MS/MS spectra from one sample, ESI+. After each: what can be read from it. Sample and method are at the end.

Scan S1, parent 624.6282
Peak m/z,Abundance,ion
57.070,100,C4H9+
311.295,82,C20H39O2+
340.357,71,C22H46NO+
102.091,61,
58.065,39,
71.085,37,C5H11+
70.065,34,
312.296,29,
55.054,27,C4H7+
88.076,26,
69.070,26,C5H9+
83.085,22,C6H11+
81.070,19,C6H9+
341.363,18,
342.362,17,
111.118,15,C8H15+
87.062,11,
95.085,11,C7H11+
124.999,10,
96.088,10,
296.330,10,C20H42N+
85.102,10,C6H13+
198.128,10,
356.351,9,C22H46NO2+
109.101,9,C8H13+
83.010,9,
326.963,8,
74.060,8,
256.143,8,
73.047,7,
149.045,7,
235.094,6,
507.271,6,
59.048,6,C3H7O+
358.373,5,
103.092,5,
Best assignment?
Tentative composition C40H82NO3+. Observed at 18.4 min.

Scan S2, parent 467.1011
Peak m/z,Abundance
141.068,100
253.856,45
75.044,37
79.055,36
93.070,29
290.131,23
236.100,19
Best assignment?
Low-mass fragments fit 93.070 C7H9+, 79.055 C6H7+, 75.044 C3H7O2+. No confident formula. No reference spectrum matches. Observed at 18.4 min.

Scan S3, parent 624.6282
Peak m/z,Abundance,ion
340.356,100,C22H46NO+
311.293,93,C20H39O2+
341.359,27,
624.626,20,C40H82NO3+ (precursor)
312.299,16,
88.074,8,
358.363,8,
85.099,6,
90.045,6,
313.317,6,
386.961,5,
73.064,4,C4H9O+
What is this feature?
Composition C40H82NO3+; not identified further. This scan alone may not settle the call. Observed at 18.3 min.
Structure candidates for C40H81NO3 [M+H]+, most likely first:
- 2-[2-hydroxyethyl(octadecyl)amino]ethyl octadecanoate, CCCCCCCCCCCCCCCCCCN(CCO)CCOC(=O)CCCCCCCCCCCCCCCCC: 0.21
- none of these: 0.79

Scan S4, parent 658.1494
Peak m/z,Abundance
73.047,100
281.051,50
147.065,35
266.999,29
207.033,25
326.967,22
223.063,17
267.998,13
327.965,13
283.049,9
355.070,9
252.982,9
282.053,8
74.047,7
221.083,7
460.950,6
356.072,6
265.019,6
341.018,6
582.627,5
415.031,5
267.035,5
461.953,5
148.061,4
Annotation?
Likely siloxane background ion. Observed at 18.4 min.

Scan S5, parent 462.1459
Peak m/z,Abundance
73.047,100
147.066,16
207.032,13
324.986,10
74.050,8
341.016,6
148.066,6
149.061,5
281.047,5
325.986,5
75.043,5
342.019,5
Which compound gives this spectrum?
Likely siloxane background ion. Observed at 18.4 min.

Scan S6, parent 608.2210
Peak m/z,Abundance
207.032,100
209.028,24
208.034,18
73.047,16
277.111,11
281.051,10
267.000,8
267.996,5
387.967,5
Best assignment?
Likely siloxane background ion. Observed at 18.3 min.

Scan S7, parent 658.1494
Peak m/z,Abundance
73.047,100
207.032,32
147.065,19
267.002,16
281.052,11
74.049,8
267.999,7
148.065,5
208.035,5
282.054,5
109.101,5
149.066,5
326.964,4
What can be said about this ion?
Likely siloxane background ion. Observed at 18.3 min.

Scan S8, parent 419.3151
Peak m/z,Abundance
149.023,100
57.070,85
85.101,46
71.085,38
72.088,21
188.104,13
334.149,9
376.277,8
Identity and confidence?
Ranked ion formulas (unconfirmed): C26H43O4+ 0.73. The first would be C26H42O4 as [M+H]+. Assuming C26H43O4+: peaks explained: 149.023 C8H5O3+, 85.101 C6H13+, 71.085 C5H11+, 57.070 C4H9+. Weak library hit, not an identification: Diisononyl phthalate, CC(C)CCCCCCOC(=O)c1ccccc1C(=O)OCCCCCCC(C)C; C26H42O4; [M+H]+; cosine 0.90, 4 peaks. Observed at 18.3 min.

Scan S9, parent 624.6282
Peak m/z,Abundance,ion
340.357,100,C22H46NO+
311.293,94,C20H39O2+
341.359,55,
624.626,37,C40H82NO3+ (precursor)
88.075,29,C4H10NO+
312.298,12,
70.064,10,C4H8N+
57.070,9,C4H9+
54.034,6,C3H4N+
266.997,5,
What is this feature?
Tentatively 2-[2-hydroxyethyl(octadecyl)amino]ethyl octadecanoate, CCCCCCCCCCCCCCCCCCN(CCO)CCOC(=O)CCCCCCCCCCCCCCCCC or a related isomer (C40H81NO3, [M+H]+). Class: Fatty Acyls. Observed at 18.3 min.
Structure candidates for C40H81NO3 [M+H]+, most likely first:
- 2-[2-hydroxyethyl(octadecyl)amino]ethyl octadecanoate, CCCCCCCCCCCCCCCCCCN(CCO)CCOC(=O)CCCCCCCCCCCCCCCCC: 0.70
- none of these: 0.30

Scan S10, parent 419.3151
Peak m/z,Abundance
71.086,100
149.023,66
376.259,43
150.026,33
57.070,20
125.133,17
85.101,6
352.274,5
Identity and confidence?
Ranked ion formulas (unconfirmed): C26H43O4+ 0.77. The first would be C26H42O4 as [M+H]+. Assuming C26H43O4+: fragments: 149.023 C8H5O3+, 125.133 C9H17+, 85.101 C6H13+, 71.086 C5H11+, 57.070 C4H9+. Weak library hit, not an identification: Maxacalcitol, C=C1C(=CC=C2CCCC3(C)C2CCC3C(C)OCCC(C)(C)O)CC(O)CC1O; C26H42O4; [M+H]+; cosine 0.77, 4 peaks. Observed at 18.3 min.

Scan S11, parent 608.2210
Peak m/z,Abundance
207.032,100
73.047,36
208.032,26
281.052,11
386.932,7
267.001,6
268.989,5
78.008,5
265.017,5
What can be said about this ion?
Likely siloxane background ion. Observed at 18.3 min.

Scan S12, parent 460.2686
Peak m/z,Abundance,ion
135.080,100,C9H11O+
73.047,97,
119.084,71,C9H11+
207.033,44,
74.050,44,
83.050,42,C5H7O+
77.038,42,C6H5+
342.013,31,
137.096,30,C9H13O+
208.033,27,
103.039,24,C4H7O3+
108.088,23,
326.958,16,
266.858,14,
105.070,14,C8H9+
324.990,13,
151.004,9,
101.059,9,C5H9O2+
111.045,6,
89.061,5,
135.132,4,
Annotation?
Tentative composition C26H38NO6+. Observed at 18.3 min.

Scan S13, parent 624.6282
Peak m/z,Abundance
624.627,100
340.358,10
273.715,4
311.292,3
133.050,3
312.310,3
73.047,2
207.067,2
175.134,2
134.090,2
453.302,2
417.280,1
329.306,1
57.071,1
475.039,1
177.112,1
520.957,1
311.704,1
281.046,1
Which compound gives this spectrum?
Tentative composition C40H82NO3+. Observed at 18.3 min.

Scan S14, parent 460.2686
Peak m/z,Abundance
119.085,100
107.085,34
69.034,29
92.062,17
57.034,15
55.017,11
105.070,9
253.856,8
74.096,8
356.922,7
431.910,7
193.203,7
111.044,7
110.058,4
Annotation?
Low-mass fragments fit 119.085 C9H11+, 107.085 C8H11+, 105.070 C8H9+, 74.096 C4H12N+, 69.034 C4H5O+, 57.034 C3H5O+, 55.017 C3H3O+. Ranked ion formulas (unconfirmed): C26H38NO6+ 0.43. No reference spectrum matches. Observed at 18.3 min.

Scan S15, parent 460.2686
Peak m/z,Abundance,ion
119.085,100,C9H11+
105.034,21,C7H5O+
129.053,18,
390.958,15,
133.063,15,C7H7N3+•
120.089,13,
155.142,10,
69.033,10,C4H5O+
135.081,9,
99.044,9,C5H7O2+
107.083,9,
55.053,8,C4H7+
79.054,6,C6H7+
136.085,5,
108.088,5,
Which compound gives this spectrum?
Tentative composition C27H34N5O2+. Observed at 18.3 min.

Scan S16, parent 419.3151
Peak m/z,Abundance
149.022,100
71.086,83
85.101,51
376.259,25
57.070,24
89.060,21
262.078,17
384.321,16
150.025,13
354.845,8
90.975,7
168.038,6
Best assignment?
Ranked ion formulas (unconfirmed): C26H43O4+ 0.80. The first would be C26H42O4 as [M+H]+. Assuming C26H43O4+: fragment formulas: 149.022 C8H5O3+, 85.101 C6H13+, 71.086 C5H11+, 57.070 C4H9+. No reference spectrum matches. Observed at 18.3 min.

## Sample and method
Acquired on: 6545 Q-TOF LC/MS
Sample metadata: run type: blank
Title: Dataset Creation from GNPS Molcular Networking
Tags: fungi, peptaibols, peptaibiotics, tolypocladamide
